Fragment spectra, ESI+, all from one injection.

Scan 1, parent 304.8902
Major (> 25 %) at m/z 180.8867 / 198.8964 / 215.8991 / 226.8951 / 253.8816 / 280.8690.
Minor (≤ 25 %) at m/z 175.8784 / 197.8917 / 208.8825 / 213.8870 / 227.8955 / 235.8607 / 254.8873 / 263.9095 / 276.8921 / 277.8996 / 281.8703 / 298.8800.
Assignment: Likely inorganic or metal-containing ion. Eluted at 643 s.

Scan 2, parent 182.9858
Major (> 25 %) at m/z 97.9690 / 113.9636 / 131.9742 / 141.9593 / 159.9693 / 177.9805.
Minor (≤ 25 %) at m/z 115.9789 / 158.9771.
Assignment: Likely inorganic or metal-containing ion. Eluted at 644 s.

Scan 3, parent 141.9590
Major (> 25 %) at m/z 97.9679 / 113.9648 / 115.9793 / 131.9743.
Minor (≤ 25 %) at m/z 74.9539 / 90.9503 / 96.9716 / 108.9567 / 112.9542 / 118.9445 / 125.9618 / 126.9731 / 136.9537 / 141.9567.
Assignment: Likely inorganic or metal-containing ion. Eluted at 649 s.

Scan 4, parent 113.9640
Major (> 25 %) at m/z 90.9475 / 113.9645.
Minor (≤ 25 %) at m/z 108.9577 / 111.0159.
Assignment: Likely inorganic or metal-containing ion. Eluted at 651 s.

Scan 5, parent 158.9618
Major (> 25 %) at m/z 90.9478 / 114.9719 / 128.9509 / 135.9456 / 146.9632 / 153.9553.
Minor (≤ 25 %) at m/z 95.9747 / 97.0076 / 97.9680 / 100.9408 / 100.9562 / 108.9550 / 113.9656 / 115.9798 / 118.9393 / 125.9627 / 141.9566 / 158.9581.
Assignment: Likely inorganic or metal-containing ion. Eluted at 652 s.

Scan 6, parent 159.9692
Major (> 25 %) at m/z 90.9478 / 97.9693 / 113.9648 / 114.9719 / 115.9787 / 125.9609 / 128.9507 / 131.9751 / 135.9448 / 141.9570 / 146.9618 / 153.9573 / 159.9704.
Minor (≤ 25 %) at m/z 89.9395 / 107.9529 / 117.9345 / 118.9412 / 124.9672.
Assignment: Likely inorganic or metal-containing ion. Eluted at 653 s.

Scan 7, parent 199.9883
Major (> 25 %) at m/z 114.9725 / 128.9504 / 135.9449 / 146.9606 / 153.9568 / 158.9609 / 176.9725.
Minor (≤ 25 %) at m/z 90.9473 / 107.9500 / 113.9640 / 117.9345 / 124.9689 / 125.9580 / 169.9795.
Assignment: Likely inorganic or metal-containing ion. Eluted at 654 s.

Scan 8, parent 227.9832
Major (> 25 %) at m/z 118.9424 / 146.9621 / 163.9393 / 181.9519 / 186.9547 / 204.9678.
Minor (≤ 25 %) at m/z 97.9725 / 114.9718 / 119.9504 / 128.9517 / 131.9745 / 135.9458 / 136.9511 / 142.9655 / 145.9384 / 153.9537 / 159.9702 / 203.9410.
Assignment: Likely inorganic or metal-containing ion. Eluted at 657 s.

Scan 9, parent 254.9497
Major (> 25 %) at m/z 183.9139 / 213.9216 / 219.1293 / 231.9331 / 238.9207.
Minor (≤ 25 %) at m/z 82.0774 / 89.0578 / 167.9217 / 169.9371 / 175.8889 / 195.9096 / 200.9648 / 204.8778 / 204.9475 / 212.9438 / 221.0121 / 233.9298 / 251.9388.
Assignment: Likely inorganic or metal-containing ion. Eluted at 659 s.

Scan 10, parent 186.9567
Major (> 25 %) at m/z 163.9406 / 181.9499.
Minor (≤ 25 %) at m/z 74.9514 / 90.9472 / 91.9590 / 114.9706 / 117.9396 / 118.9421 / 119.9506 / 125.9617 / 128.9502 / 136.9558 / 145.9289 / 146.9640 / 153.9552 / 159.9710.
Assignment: Likely inorganic or metal-containing ion. Eluted at 663 s.

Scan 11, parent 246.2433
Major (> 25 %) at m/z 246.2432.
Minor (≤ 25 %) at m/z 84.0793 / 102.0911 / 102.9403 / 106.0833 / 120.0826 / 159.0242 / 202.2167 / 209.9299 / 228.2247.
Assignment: Ion formula C14H32NO2+; adduct and structure open. Eluted at 691 s.

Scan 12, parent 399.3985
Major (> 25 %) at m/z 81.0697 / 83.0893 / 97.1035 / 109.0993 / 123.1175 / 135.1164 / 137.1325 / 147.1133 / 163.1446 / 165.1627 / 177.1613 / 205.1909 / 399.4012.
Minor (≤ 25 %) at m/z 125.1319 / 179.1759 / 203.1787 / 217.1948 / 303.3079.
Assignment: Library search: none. No formula scored well. Fragments with one fitting formula: 163.1446 C7H19N2O2+, 147.1133 C6H15N2O2+, 137.1325 C10H17+, 135.1164 C10H15+, 125.1319 C9H17+, 123.1175 C9H15+, 81.0697 C6H9+. Eluted at 696 s.

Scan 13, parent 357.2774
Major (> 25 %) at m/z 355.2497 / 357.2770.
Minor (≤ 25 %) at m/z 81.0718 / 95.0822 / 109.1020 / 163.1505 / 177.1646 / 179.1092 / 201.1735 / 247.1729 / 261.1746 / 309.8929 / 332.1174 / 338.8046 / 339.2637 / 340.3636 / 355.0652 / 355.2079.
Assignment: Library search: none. No formula scored well. Fragments with one fitting formula: 109.1020 C8H13+. Eluted at 699 s.

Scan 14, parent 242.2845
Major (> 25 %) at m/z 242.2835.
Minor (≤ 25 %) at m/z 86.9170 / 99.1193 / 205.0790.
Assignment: Ion formula C16H36N+; adduct and structure open. Eluted at 699 s.

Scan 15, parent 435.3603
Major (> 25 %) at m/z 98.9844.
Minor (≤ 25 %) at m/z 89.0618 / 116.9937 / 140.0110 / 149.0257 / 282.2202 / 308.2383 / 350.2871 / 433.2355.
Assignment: Tentatively Tris(2-ethylhexyl)phosphate, CCCCC(CC)COP(=O)(OCC(CC)CCCC)OCC(CC)CCCC (C24H51O4P, [M+H]+). Eluted at 707 s.
Fragment ions: 98.9844 H4O4P+
Ranked candidates for C24H51O4P [M+H]+: Tris(2-ethylhexyl)phosphate, CCCCC(CC)COP(=O)(OCC(CC)CCCC)OCC(CC)CCCC (0.58) | something else (0.42)

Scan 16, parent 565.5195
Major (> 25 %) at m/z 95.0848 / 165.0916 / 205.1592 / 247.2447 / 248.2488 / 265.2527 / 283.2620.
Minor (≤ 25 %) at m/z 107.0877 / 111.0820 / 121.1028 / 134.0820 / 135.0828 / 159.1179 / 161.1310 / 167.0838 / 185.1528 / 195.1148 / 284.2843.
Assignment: Ion formula C36H69O4+; adduct and structure open. Much of the strong signal is not assigned to this ion. Eluted at 707 s.

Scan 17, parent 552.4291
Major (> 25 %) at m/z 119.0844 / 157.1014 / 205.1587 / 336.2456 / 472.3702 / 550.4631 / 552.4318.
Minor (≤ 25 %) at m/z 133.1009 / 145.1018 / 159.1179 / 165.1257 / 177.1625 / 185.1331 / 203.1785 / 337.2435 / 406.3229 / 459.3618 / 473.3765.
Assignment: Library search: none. No formula scored well. Fragments with one fitting formula: 159.1179 C12H15+, 157.1014 C12H13+, 145.1018 C11H13+, 133.1009 C10H13+. Eluted at 713 s.

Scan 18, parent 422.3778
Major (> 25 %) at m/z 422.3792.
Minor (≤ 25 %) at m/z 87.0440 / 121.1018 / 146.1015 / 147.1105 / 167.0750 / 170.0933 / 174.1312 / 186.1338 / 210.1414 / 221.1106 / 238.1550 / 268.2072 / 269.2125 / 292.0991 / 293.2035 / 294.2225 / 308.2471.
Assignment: Tentative composition C30H48N+. Eluted at 713 s.

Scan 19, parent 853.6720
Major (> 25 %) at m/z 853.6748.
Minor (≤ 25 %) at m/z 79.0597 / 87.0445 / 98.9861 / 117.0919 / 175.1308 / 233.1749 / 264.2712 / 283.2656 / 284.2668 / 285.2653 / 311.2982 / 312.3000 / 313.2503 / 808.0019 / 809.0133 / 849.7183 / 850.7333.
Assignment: Ion formula C48H94NaO10+; adduct and structure open. This ion alone may not settle the call. Eluted at 716 s.

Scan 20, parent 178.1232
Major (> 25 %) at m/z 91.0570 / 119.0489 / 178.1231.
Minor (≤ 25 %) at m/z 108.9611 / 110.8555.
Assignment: Ion formula C11H16NO+; adduct and structure open. Eluted at 735 s.

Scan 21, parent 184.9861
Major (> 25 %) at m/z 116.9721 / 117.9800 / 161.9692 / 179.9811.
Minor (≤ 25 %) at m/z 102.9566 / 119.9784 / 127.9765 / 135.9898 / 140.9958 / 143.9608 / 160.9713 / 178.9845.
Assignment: Likely inorganic or metal-containing ion. Eluted at 766 s.

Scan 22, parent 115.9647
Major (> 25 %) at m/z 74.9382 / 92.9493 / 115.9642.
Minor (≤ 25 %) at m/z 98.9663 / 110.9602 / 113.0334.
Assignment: Likely inorganic or metal-containing ion. Eluted at 767 s.

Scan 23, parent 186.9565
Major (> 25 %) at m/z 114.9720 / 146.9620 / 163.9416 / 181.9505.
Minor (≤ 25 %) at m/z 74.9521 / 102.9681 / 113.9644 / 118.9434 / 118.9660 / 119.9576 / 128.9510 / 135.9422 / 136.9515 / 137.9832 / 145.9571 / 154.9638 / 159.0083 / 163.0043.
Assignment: Likely inorganic or metal-containing ion. Eluted at 773 s.

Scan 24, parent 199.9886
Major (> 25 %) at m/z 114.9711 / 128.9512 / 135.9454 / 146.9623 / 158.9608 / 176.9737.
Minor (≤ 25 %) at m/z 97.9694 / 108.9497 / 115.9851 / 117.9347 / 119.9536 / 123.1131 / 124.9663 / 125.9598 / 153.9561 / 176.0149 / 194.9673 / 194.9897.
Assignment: Likely inorganic or metal-containing ion. Eluted at 777 s.

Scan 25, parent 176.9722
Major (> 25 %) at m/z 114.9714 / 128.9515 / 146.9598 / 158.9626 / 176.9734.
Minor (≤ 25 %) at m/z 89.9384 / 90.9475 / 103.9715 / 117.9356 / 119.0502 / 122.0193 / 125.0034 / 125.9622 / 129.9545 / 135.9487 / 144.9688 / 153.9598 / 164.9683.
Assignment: Likely inorganic or metal-containing ion. Eluted at 778 s.

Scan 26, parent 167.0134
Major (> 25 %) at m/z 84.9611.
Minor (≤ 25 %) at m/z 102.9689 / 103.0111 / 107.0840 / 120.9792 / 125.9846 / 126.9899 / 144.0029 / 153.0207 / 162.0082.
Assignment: Likely manganese adduct ion: MnC6H10NO+. Eluted at 780 s.

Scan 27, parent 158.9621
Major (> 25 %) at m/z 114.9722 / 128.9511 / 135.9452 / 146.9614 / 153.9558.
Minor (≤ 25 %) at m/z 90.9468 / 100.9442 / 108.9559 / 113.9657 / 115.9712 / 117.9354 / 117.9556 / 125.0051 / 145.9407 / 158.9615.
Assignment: Likely inorganic or metal-containing ion. Eluted at 781 s.

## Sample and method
Organism or sample type: Homo sapiens
Acquired on: maXis
Study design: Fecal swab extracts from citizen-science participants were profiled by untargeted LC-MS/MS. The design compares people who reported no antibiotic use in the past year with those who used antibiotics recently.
Sample: extract: 90% ethanol; material: feces (swab extract); method: RP C18 LC-MS/MS positive, maXis qTOF
Project: AMG 500 antibiotics 09222016
Accession: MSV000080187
